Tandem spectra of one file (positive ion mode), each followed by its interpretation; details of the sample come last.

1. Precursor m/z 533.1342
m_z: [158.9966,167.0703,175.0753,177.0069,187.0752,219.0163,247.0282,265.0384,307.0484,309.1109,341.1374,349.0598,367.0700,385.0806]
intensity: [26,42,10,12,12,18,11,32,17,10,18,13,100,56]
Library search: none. Tentative formulas, best first: C23H25N4O9S+ (score 0.08, explains 100%). RT 4.0 min.

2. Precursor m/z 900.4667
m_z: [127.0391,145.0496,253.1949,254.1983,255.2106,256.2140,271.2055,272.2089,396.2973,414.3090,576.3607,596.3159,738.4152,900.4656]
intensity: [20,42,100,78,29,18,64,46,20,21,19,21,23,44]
Ion C45H71O18+, likely [M+H-H2O]+ of C45H72O19; structure open. What was isolated is the M+1 isotope of that ion. RT 5.0 min.

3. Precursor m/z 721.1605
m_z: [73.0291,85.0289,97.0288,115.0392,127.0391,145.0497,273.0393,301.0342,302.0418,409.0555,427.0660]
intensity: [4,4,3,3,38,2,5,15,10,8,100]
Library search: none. Tentative formulas, best first: C32H33O19+ (score 0.89, explains 97%). The first would be C32H32O19 as [M+H]+. If C32H33O19+: assigned ions: 427.0660 C21H15O10+, 409.0555 C21H13O9+, 301.0342 C15H9O7+, 273.0393 C14H9O6+, 127.0391 C6H7O3+, 85.0289 C4H5O2+. RT 5.0 min.

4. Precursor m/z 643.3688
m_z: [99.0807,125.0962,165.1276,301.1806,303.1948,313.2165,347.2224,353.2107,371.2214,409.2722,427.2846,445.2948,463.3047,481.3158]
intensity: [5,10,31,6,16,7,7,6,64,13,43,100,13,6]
[M+H]+ of C33H54O12; a weak lead is CC(C)(O)CCC(O)C(C)(OC1OC(CO)C(O)C(O)C1O)C1CCC2(O)C3=CC(=O)C4CC(O)C(O)CC4(C)C3CCC12C or something close to it. RT 4.1 min.
Annotated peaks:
  481.3158: C27H45O7+
  463.3047: C27H43O6+
  445.2948: C27H41O5+
  353.2107: C23H29O3+
  347.2224: C21H31O4+
  313.2165: C21H29O2+
  303.1948: C19H27O3+
  301.1806: C19H25O3+
  165.1276: C11H17O+
  125.0962: C8H13O+
  99.0807: C6H11O+
Possible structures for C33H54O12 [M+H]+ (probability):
  CC(C)(CCC(O)C(C)(O)C1CCC2(O)C3=CC(=O)C4CC(O)C(O)CC4(C)C3CCC12C)OC1OC(CO)C(O)C(O)C1O: 0.12
  CC(C)(O)CCC(OC1OC(CO)C(O)C(O)C1O)C(C)(O)C1CCC2(O)C3=CC(=O)C4CC(O)C(O)CC4(C)C3CCC12C: 0.05
  CC(C)(O)CCC(O)C(C)(OC1OC(CO)C(O)C(O)C1O)C1CCC2(O)C3=CC(=O)C4CC(O)C(O)CC4(C)C3CCC12C: 0.04
  not listed: 0.79

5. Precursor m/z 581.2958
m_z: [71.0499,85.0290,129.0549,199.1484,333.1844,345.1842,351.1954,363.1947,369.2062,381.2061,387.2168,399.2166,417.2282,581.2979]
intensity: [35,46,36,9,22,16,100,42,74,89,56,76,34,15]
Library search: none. No confident formula. Low-mass fragments fit 129.0549 C6H9O3+, 85.0290 C4H5O2+, 71.0499 C4H7O+. RT 4.2 min.

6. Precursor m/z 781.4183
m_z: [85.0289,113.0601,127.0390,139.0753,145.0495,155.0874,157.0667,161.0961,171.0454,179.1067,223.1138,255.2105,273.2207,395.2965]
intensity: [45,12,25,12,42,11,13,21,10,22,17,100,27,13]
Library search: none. No confident formula. Low-mass fragments fit 127.0390 C6H7O3+, 113.0601 C6H9O2+, 85.0289 C4H5O2+. RT 4.7 min.

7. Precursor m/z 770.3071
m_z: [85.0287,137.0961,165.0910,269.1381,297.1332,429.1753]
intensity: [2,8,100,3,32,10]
Ion C32H52NO20+, likely [M+NH4]+ of C32H48O20; structure open. RT 4.7 min.
Annotated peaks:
  429.1753: C20H29O10+
  297.1332: C15H21O6+
  165.0910: C10H13O2+
  137.0961: C9H13O+

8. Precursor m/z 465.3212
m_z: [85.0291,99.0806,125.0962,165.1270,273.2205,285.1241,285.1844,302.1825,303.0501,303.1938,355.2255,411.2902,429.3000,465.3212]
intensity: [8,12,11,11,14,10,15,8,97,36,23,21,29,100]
Ion C27H45O6+, likely [M+H]+ of C27H44O6; structure open. RT 4.4 min.

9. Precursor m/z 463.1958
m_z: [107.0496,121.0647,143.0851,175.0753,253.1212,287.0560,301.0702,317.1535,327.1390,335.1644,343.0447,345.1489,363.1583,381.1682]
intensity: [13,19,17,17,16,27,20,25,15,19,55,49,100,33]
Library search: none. No confident formula. Low-mass fragments fit 143.0851 C11H11+, 107.0496 C7H7O+. RT 4.0 min.

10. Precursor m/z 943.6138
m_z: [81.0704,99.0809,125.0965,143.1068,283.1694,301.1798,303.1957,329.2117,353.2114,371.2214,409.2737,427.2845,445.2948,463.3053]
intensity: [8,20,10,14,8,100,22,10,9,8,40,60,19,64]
Ion formula probably C54H87O13+. Another ion of the same compound would help confirm this. RT 4.4 min.
Annotated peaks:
  463.3053: C27H43O6+
  445.2948: C27H41O5+
  427.2845: C27H39O4+
  409.2737: C27H37O3+
  371.2214: C23H31O4+
  353.2114: C23H29O3+
  329.2117: C21H29O3+
  303.1957: C19H27O3+
  301.1798: C19H25O3+
  283.1694: C19H23O2+
  143.1068: C8H15O2+
  125.0965: C8H13O+
  99.0809: C6H11O+
  81.0704: C6H9+

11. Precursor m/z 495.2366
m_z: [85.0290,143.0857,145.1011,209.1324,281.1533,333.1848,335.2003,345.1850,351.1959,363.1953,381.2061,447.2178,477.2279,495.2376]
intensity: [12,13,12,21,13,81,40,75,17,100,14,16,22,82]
Ion formula probably C29H35O7+. RT 4.9 min.
Annotated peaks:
  495.2376: C29H35O7+ (precursor)
  477.2279: C29H33O6+
  447.2178: C28H31O5+
  381.2061: C24H29O4+
  363.1953: C24H27O3+
  351.1959: C23H27O3+
  345.1850: C24H25O2+
  335.2003: C23H27O2+
  333.1848: C23H25O2+
  281.1533: C19H21O2+
  209.1324: C16H17+
  145.1011: C11H13+
  143.0857: C11H11+
  85.0290: C4H5O2+

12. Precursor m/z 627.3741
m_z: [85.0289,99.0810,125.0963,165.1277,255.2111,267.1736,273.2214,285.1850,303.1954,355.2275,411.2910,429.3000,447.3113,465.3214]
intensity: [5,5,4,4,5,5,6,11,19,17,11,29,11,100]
Ion C33H55O11+, likely [M+H]+ of C33H54O11; structure open. RT 4.4 min.
Annotated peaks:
  465.3214: C27H45O6+
  447.3113: C27H43O5+
  429.3000: C27H41O4+
  303.1954: C19H27O3+
  285.1850: C19H25O2+
  273.2214: C19H29O+
  267.1736: C19H23O+
  255.2111: C19H27+
  165.1277: C11H17O+
  125.0963: C8H13O+
  99.0810: C6H11O+
  85.0289: C4H5O2+

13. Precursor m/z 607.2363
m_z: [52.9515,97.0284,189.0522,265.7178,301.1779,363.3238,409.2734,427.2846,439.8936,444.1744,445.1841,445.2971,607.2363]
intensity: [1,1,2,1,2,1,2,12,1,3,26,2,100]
Ion formula probably C28H40NaO13+. RT 4.2 min.
Annotated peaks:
  607.2363: C28H40NaO13+ (precursor)
  445.1841: C22H30NaO8+
  444.1744: C22H29NaO8+•
  301.1779: C17H26NaO3+
  189.0522: C9H10NaO3+
  97.0284: C5H5O2+
Possible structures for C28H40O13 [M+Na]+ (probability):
  COCC(Cc1cc(OC)c(O)c(OC)c1)C(COC1OC(CO)C(O)C(O)C1O)Cc1cc(O)c(O)c(OC)c1: 0.14
  COc1cc(CC(CO)C(CO)Cc2cc(OC)c(OC3OC(CO)C(O)C(O)C3O)c(OC)c2)cc(OC)c1O: 0.06
  not listed: 0.80

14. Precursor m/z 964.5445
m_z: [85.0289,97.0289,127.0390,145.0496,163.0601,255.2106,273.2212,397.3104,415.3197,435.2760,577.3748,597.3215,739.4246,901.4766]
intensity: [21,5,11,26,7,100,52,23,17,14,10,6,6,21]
Ion formula probably C47H82NO19+. A better scan would help confirm this. RT 4.9 min.
Annotated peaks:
  901.4766: C45H73O18+
  739.4246: C39H63O13+
  577.3748: C33H53O8+
  435.2760: C25H39O6+
  415.3197: C27H43O3+
  397.3104: C27H41O2+
  273.2212: C19H29O+
  255.2106: C19H27+
  163.0601: C6H11O5+
  145.0496: C6H9O4+
  127.0390: C6H7O3+
  97.0289: C5H5O2+
  85.0289: C4H5O2+

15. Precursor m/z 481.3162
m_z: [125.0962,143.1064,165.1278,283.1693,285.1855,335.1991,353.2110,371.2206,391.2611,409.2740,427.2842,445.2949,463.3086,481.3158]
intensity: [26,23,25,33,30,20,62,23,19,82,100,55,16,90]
[M+H]+ of C27H44O7, probably Ecdysterone, CC(C)(O)CCC(O)C(C)(O)C1CCC2(O)C3=CC(=O)C4CC(O)C(O)CC4(C)C3CCC12C. Class: Steroids and steroid derivatives. RT 4.3 min.
Annotated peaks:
  481.3158: C27H45O7+ (precursor)
  445.2949: C27H41O5+
  427.2842: C27H39O4+
  409.2740: C27H37O3+
  165.1278: C11H17O+
  143.1064: C8H15O2+
  125.0962: C8H13O+
Possible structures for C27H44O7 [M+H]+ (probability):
  Ecdysterone, CC(C)(O)CCC(O)C(C)(O)C1CCC2(O)C3=CC(=O)C4CC(O)C(O)CC4(C)C3CCC12C: 0.74
  CC(C)(O)CCC(O)C(C)(O)C1CCC(=O)C23CC(=O)C4CC(O)C(O)CC4(C)C2CCC13C: 0.03
  not listed: 0.23

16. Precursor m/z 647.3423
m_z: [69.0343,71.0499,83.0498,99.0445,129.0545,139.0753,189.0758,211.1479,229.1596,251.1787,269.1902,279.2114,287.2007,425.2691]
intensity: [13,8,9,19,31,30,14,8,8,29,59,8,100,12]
Ion formula probably C35H51O11+. RT 4.6 min.
Annotated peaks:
  425.2691: C27H37O4+
  287.2007: C19H27O2+
  279.2114: C21H27+
  269.1902: C19H25O+
  251.1787: C19H23+
  229.1596: C16H21O+
  211.1479: C16H19+
  189.0758: C8H13O5+
  139.0753: C8H11O2+
  129.0545: C6H9O3+
  99.0445: C5H7O2+
  83.0498: C5H7O+
  71.0499: C4H7O+
  69.0343: C4H5O+

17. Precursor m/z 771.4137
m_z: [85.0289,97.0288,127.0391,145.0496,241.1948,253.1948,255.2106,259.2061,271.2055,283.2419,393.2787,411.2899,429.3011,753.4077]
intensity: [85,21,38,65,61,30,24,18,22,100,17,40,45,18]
Ion C39H63O15+, likely [M+H]+ of C39H62O15; structure open. RT 4.9 min.
Annotated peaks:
  753.4077: C39H61O14+
  429.3011: C27H41O4+
  411.2899: C27H39O3+
  393.2787: C27H37O2+
  283.2419: C21H31+
  271.2055: C19H27O+
  259.2061: C18H27O+
  255.2106: C19H27+
  253.1948: C19H25+
  241.1948: C18H25+
  145.0496: C6H9O4+
  127.0391: C6H7O3+
  97.0288: C5H5O2+
  85.0289: C4H5O2+

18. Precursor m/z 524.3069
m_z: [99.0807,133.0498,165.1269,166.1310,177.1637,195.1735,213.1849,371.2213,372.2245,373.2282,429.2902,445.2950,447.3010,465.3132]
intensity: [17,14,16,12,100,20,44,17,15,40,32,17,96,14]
Ion C24H46NO11+, likely [M+NH4]+ of C24H42O11; structure open. RT 4.3 min.
Annotated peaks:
  372.2245: C15H34NO9+
  213.1849: C13H25O2+
  195.1735: C13H23O+
  177.1637: C13H21+
  165.1269: C11H17O+
  133.0498: C5H9O4+
  99.0807: C6H11O+
Possible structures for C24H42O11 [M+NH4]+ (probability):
  CC1=C(CCC(C)O)C(C)(C)CC(OC2OC(COC3OCC(O)C(O)C3O)C(O)C(O)C2O)C1: 0.17
  4-Megastigmene-6a,9R-diol 9-[apiosyl-(1->6)-glucoside], CC1=CCCC(C)(C)C1(O)CCC(C)OC1OC(COC2OCC(O)(CO)C2O)C(O)C(O)C1O: 0.04
  CC1=C(CCC(C)O)C(C)(C)CC(OC2OC(COC3OC(CO)C(O)C3O)C(O)C(O)C2O)C1: 0.04
  CC(O)C=CC1C(C)CC(OC2OC(COC3OC(CO)C(O)C3O)C(O)C(O)C2O)CC1(C)C: 0.03
  not listed: 0.72

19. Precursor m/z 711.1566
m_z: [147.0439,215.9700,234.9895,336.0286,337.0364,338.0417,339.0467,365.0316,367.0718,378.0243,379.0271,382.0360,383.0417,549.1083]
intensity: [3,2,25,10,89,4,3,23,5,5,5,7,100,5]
Ion formula probably C34H31O17+. A better scan would help confirm this. RT 4.0 min.

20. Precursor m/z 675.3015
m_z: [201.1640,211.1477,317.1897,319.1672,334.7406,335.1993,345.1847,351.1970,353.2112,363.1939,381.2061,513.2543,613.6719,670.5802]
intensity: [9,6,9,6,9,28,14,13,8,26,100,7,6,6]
Ion formula probably C35H47O13+. RT 4.1 min.
Annotated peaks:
  381.2061: C24H29O4+
  363.1939: C24H27O3+
  353.2112: C23H29O3+
  351.1970: C23H27O3+
  345.1847: C24H25O2+
  335.1993: C23H27O2+
  317.1897: C23H25O+
  211.1477: C16H19+
  201.1640: C15H21+

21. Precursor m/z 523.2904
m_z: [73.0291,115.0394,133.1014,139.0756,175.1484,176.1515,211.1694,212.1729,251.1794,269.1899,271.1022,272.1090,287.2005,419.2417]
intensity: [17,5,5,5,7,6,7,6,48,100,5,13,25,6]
Ion formula probably C28H43O9+. RT 4.6 min.
Annotated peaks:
  419.2417: C24H35O6+
  287.2005: C19H27O2+
  271.1022: C9H19O9+
  269.1899: C19H25O+
  251.1794: C19H23+
  211.1694: C13H23O2+
  175.1484: C13H19+
  139.0756: C8H11O2+
  133.1014: C10H13+
  115.0394: C5H7O3+
  73.0291: C3H5O2+

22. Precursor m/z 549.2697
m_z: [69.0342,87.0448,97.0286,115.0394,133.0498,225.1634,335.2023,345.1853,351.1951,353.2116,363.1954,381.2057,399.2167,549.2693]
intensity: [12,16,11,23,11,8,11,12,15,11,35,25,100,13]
Ion C29H41O10+, likely [M+H]+ of C29H40O10; structure open. Class: Steroids and steroid derivatives. RT 4.2 min.
Annotated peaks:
  549.2693: C29H41O10+ (precursor)
  399.2167: C24H31O5+
  381.2057: C24H29O4+
  353.2116: C23H29O3+
  351.1951: C23H27O3+
  335.2023: C23H27O2+
  225.1634: C17H21+
  133.0498: C5H9O4+
  115.0394: C5H7O3+
  97.0286: C5H5O2+
  87.0448: C4H7O2+
  69.0342: C4H5O+

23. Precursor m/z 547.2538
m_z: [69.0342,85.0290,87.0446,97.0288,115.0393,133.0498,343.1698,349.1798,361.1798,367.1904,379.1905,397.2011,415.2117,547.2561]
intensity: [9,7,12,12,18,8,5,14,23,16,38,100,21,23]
Ion C29H39O10+, likely [M+H]+ of C29H38O10; structure open. RT 4.5 min.
Annotated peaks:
  547.2561: C29H39O10+ (precursor)
  415.2117: C24H31O6+
  397.2011: C24H29O5+
  379.1905: C24H27O4+
  367.1904: C23H27O4+
  349.1798: C23H25O3+
  133.0498: C5H9O4+
  115.0393: C5H7O3+
  97.0288: C5H5O2+
  87.0446: C4H7O2+
  85.0290: C4H5O2+
  69.0342: C4H5O+

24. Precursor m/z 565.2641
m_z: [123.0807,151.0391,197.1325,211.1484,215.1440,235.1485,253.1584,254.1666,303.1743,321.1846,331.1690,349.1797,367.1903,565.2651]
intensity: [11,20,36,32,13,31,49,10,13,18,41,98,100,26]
[M+H]+ of C29H40O11; a weak lead is CC12CCC3C(CCC4(OC5OC(CO)C(O)C(O)C5O)C=CCCC34O)C1(O)CC(O)C2c1ccc(=O)oc1 or something close to it. Class: Steroids and steroid derivatives. RT 4.3 min.
Annotated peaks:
  565.2651: C29H41O11+ (precursor)
  367.1903: C23H27O4+
  321.1846: C22H25O2+
  303.1743: C22H23O+
  254.1666: C18H22O+•
  253.1584: C18H21O+
  235.1485: C18H19+
  215.1440: C15H19O+
  211.1484: C16H19+
  197.1325: C15H17+
  151.0391: C8H7O3+
  123.0807: C8H11O+

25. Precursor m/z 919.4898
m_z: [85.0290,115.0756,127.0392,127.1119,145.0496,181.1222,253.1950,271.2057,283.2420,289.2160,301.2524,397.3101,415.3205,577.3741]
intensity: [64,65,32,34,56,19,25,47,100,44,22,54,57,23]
Ion C45H75O19+, likely [M+H]+ of C45H74O19; structure open. RT 4.2 min.
Annotated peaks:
  577.3741: C33H53O8+
  415.3205: C27H43O3+
  397.3101: C27H41O2+
  301.2524: C21H33O+
  289.2160: C19H29O2+
  283.2420: C21H31+
  271.2057: C19H27O+
  253.1950: C19H25+
  181.1222: C11H17O2+
  145.0496: C6H9O4+
  127.1119: C8H15O+
  127.0392: C6H7O3+
  115.0756: C6H11O2+
  85.0290: C4H5O2+

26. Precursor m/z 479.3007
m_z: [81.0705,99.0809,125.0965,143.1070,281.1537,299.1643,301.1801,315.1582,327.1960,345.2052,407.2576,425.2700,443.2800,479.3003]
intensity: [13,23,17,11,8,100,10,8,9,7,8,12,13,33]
Ion formula C27H43O7+; adduct and structure open. RT 4.3 min.

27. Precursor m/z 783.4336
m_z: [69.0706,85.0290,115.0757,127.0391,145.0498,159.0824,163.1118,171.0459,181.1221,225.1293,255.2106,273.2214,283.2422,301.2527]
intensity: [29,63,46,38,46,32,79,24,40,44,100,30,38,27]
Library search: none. No confident formula. Low-mass fragments fit 163.1118 C11H15O+, 127.0391 C6H7O3+, 115.0757 C6H11O2+, 85.0290 C4H5O2+, 69.0706 C5H9+. RT 4.8 min.

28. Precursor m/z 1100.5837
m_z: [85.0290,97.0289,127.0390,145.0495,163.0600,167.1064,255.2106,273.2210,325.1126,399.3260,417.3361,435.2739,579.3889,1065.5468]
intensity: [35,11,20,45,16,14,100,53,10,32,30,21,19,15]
[M+NH4]+ of C51H86O24; a weak lead is CC(CCC1(O)OC2CC3C4CCC5CC(OC6OC(CO)C(O)C(O)C6OC6OC(CO)C(OC7OC(CO)C(O)C(O)C7O)C(O)C6O)CCC5(C)C4CCC3(C)C2C1C)COC1OC(CO)C(O)C(O)C1O or something close to it. RT 4.6 min.
Annotated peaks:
  1065.5468: C51H85O23+
  435.2739: C25H39O6+
  417.3361: C27H45O3+
  399.3260: C27H43O2+
  325.1126: C12H21O10+
  273.2210: C19H29O+
  255.2106: C19H27+
  167.1064: C10H15O2+
  163.0600: C6H11O5+
  145.0495: C6H9O4+
  127.0390: C6H7O3+
  97.0289: C5H5O2+
  85.0290: C4H5O2+
Possible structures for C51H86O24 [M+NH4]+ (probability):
  CC(CCC1(O)OC2CC3C4CCC5CC(OC6OC(CO)C(OC7OC(CO)C(O)C(O)C7O)C(O)C6OC6OC(CO)C(O)C(O)C6O)CCC5(C)C4CCC3(C)C2C1C)COC1OC(CO)C(O)C(O)C1O: 0.11
  CC(CCC1(O)OC2CC3C4CCC5CC(OC6OC(CO)C(O)C(O)C6OC6OC(CO)C(OC7OC(CO)C(O)C(O)C7O)C(O)C6O)CCC5(C)C4CCC3(C)C2C1C)COC1OC(CO)C(O)C(O)C1O: 0.08
  Tomatoside A, CC(CCC1(O)OC2CC3C4CCC5CC(OC6OC(CO)C(OC7OC(CO)C(O)C(O)C7OC7OC(CO)C(O)C(O)C7O)C(O)C6O)CCC5(C)C4CCC3(C)C2C1C)COC1OC(CO)C(O)C(O)C1O: 0.05
  CC(CCC1(O)OC2CC3C4CCC5CC(OC6OC(CO)C(OC7OC(CO)C(O)C(O)C7O)C(OC7OC(CO)C(O)C(O)C7O)C6O)CCC5(C)C4CCC3(C)C2C1C)COC1OC(CO)C(O)C(O)C1O: 0.04
  CC(CCC1(O)OC2CC3C4CCC5CC(OC6OC(CO)C(OC7OC(CO)C(OC8OC(CO)C(O)C(O)C8O)C(O)C7O)C(O)C6O)CCC5(C)C4CCC3(C)C2C1C)COC1OC(CO)C(O)C(O)C1O: 0.04
  not listed: 0.68

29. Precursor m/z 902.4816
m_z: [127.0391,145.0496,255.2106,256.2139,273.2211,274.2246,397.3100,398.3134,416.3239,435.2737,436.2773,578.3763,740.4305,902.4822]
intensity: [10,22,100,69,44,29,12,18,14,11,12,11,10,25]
Ion formula C45H73O18+; adduct and structure open. What was isolated is the M+1 isotope of that ion. RT 5.0 min.

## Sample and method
Source: Gaultheria procumbens
MS platform: Orbitrap Fusion
Setting: botanical garden, adult live plants
Material: stem
Project: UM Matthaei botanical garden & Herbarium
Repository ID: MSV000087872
